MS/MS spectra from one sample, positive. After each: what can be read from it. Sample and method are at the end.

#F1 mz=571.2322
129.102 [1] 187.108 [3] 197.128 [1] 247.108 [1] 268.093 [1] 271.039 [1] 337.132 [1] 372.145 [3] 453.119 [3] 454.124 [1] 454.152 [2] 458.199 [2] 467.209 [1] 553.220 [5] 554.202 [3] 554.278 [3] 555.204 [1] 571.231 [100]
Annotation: Mass differences fit H2O to 553.220. Fragments with one fitting formula: 129.102 C6H13N2O+. Retention time: 1.6 min.

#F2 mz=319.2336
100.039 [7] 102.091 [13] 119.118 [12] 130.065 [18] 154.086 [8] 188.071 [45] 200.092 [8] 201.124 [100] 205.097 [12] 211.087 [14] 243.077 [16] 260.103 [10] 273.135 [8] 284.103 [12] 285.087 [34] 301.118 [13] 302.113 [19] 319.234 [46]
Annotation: Fragments with one fitting formula: 119.118 C5H15N2O+, 102.091 C5H12NO+, 100.039 C4H6NO2+. Retention time: 1.6 min.

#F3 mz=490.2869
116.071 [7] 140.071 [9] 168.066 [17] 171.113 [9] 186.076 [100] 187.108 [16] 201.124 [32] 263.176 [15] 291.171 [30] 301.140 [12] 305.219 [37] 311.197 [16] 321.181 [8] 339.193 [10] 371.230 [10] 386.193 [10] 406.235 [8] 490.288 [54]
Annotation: Fragments with one fitting formula: 168.066 C8H10NO3+, 140.071 C7H10NO2+, 116.071 C5H10NO2+. Retention time: 1.7 min.

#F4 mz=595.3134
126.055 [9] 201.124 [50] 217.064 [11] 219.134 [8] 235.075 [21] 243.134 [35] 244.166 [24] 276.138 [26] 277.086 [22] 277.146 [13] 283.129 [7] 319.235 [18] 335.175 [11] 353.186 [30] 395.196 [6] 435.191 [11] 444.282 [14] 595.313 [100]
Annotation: Fragments with one fitting formula: 126.055 C6H8NO2+. Retention time: 1.7 min.

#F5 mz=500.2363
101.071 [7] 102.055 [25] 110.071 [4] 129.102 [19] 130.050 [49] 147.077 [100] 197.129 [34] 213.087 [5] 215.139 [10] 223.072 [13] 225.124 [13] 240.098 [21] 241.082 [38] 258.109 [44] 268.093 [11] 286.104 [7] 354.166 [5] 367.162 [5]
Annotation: Fragments with one fitting formula: 147.077 C5H11N2O3+, 130.050 C5H8NO3+, 129.102 C6H13N2O+, 102.055 C4H8NO2+, 101.071 C4H9N2O+. Retention time: 1.8 min.

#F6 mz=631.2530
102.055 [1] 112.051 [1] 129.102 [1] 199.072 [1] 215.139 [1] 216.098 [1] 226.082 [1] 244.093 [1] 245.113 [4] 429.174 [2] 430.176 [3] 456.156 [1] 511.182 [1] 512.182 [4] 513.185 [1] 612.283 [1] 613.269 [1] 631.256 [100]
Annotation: Fragments with one fitting formula: 129.102 C6H13N2O+, 102.055 C4H8NO2+. Retention time: 1.8 min.

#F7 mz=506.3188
105.102 [4](C4H13N2O+) 166.086 [28](C9H12NO2+) 184.097 [100](C9H14NO3+) 185.100 [5] 187.108 [38](C8H15N2O3+) 200.092 [15](C9H14NO4+) 201.095 [11] 201.124 [40] 202.127 [5] 283.129 [18] 305.219 [34](C13H29N4O4+) 306.222 [7] 384.213 [6] 387.224 [39](C17H31N4O6+ (C5H13NO2 lost)) 388.228 [6] 470.298 [19](C22H40N5O6+ (2 H2O lost)) 488.308 [24](C22H42N5O7+ (H2O lost)) 489.312 [5]
Annotation: Ion formula probably C22H44N5O8+. Retention time: 1.9 min.

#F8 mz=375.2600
105.102 [7](C4H13N2O+) 132.102 [7](C6H14NO2+) 165.103 [10](C9H13N2O+) 172.133 [5](C9H18NO2+) 187.108 [12](C8H15N2O3+ (C9H20N2O2 lost)) 201.124 [100] 202.127 [6] 257.150 [12](C12H21N2O4+ (C5H14N2O lost)) 271.166 [82](C13H23N2O4+ (C4H12N2O lost)) 272.169 [7] 357.109 [4] 375.261 [34](precursor)
Annotation: Ion formula probably C17H35N4O5+. Retention time: 2.1 min.

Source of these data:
Sample origin: Streptomyces sp.
Instrument: Q Exactive
Sample: material: culture extract; method: C18 reversed phase, positive mode DDA, Q Exactive; time: 14 days; extract: methanol; medium: ISP-2 agar
Study: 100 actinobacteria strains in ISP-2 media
